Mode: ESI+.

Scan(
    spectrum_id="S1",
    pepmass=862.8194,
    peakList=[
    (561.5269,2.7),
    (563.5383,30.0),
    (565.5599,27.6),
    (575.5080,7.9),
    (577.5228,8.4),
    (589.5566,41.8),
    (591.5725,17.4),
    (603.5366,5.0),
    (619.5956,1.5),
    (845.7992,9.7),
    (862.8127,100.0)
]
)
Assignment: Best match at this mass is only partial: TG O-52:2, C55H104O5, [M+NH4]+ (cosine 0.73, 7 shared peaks). Observed at 11.0 min.

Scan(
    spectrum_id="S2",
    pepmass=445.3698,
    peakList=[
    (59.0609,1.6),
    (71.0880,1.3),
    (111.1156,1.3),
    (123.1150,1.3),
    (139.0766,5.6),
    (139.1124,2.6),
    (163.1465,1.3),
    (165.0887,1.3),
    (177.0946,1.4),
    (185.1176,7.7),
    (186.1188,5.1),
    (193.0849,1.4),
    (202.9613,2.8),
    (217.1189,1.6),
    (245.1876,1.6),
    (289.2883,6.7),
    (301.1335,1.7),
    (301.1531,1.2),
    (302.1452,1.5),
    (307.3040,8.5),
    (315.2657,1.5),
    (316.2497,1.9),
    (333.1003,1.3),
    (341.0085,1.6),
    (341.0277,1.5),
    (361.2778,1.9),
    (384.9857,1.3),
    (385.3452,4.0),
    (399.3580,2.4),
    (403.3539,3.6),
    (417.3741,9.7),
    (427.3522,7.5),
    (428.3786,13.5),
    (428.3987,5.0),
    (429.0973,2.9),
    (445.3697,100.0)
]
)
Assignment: Tentative composition C29H49O3+. This spectrum alone may not be enough to confirm it. Observed at 12.0 min.

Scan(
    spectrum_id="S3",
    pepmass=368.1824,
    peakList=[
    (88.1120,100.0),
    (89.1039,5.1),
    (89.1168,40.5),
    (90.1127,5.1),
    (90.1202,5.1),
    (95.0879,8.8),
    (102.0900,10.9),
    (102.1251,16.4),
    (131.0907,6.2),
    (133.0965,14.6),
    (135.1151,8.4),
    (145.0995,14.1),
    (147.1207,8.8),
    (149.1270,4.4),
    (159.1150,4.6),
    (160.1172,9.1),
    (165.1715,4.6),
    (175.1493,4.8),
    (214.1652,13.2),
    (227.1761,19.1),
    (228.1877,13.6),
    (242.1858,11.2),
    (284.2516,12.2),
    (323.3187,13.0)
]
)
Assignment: Fragments with one fitting formula: 133.0965 C5H13N2O2+, 88.1120 C5H14N+. Observed at 10.5 min.

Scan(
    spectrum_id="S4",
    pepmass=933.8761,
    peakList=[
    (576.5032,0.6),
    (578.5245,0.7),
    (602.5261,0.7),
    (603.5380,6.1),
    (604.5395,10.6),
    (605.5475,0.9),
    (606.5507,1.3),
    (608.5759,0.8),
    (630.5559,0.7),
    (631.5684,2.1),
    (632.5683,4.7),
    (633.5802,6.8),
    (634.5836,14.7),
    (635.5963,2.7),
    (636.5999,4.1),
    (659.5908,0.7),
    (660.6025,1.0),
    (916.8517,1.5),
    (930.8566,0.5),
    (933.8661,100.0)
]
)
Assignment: Tentative composition C59H114NO6+. What was isolated is the M+1 isotope of that ion. Estimated probability 0.73. Observed at 10.9 min.

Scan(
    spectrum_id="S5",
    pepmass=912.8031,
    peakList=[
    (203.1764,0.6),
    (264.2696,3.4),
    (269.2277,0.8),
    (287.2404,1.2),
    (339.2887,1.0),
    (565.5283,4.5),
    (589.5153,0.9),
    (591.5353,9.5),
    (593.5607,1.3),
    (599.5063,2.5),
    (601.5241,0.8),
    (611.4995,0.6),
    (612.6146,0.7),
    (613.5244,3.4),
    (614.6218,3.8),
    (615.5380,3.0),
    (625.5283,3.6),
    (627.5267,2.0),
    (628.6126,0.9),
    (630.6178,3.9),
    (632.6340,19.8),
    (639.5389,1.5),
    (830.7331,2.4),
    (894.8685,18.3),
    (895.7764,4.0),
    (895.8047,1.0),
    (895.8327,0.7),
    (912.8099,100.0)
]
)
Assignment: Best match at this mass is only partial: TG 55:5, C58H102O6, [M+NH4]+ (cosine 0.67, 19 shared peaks). Observed at 10.5 min.

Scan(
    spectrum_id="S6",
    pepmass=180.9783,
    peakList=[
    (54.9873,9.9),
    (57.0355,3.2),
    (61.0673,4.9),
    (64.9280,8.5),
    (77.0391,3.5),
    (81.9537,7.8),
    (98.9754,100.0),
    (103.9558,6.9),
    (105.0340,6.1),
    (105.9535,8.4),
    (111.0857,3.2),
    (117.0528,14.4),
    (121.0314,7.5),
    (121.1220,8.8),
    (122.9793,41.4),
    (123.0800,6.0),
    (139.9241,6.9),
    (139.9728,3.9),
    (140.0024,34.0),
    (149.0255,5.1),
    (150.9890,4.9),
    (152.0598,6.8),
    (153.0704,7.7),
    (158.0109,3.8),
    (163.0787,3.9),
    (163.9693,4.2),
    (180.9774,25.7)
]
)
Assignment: Reads as inorganic or metal-containing ion. Estimated probability 0.80. Observed at 11.7 min.

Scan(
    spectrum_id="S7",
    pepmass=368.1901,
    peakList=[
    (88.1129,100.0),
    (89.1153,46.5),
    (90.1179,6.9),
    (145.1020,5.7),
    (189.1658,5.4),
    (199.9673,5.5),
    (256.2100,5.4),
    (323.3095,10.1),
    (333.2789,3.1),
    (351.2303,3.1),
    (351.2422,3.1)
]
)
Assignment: Fragments with one fitting formula: 145.1020 C11H13+, 88.1129 C5H14N+. Observed at 10.7 min.

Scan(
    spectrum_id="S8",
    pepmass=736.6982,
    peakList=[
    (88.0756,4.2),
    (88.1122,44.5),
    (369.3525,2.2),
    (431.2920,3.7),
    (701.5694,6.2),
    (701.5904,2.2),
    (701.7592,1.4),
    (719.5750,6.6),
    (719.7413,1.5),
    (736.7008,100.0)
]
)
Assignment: Candidate ion formulas, none certain: C50H90NO2+ (score 0.30, explains 39%). Fragments with one fitting formula: 88.1122 C5H14N+, 88.0756 C4H10NO+. Observed at 10.7 min.

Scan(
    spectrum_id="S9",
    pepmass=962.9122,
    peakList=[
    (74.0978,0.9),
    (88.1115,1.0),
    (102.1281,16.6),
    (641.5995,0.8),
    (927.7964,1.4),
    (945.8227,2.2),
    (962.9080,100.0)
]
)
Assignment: Fragments with one fitting formula: 102.1281 C6H16N+, 88.1115 C5H14N+. Observed at 10.8 min.

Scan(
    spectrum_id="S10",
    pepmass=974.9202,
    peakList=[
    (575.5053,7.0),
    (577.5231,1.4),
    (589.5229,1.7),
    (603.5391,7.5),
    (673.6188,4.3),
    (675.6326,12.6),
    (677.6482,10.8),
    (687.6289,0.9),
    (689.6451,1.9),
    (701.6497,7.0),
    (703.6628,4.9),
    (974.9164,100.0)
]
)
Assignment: The ion is C62H120NO6+. Class: Glycerolipids. Estimated probability 1.00. Observed at 11.4 min.
Peak assignments: 974.9164: precursor; 703.6628: C46H87O4+; 689.6451: C45H85O4+; 687.6289: C45H83O4+; 575.5053: C37H67O4+

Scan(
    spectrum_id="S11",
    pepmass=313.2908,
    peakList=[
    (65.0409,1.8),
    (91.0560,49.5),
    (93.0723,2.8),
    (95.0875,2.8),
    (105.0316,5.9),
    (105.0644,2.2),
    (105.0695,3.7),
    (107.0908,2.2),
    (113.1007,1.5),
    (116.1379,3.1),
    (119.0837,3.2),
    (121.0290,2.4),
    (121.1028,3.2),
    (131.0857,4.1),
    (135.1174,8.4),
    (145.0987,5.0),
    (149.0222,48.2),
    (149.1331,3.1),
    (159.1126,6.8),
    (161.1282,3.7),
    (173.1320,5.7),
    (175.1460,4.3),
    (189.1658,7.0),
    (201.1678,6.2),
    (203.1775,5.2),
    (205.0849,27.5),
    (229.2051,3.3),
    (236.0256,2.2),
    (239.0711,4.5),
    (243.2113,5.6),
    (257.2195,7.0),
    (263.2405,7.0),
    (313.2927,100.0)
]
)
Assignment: Fragments with one fitting formula: 149.1331 C11H17+, 135.1174 C10H15+, 131.0857 C10H11+, 105.0695 C8H9+. Observed at 10.7 min.

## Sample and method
Run details: run type: pooled QC; method: reversed-phase LC-MS positive mode QTOF
Dataset: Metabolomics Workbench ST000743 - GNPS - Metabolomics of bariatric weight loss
Keywords: Metabolomics Workbench, ST000743, MS analysis
Repository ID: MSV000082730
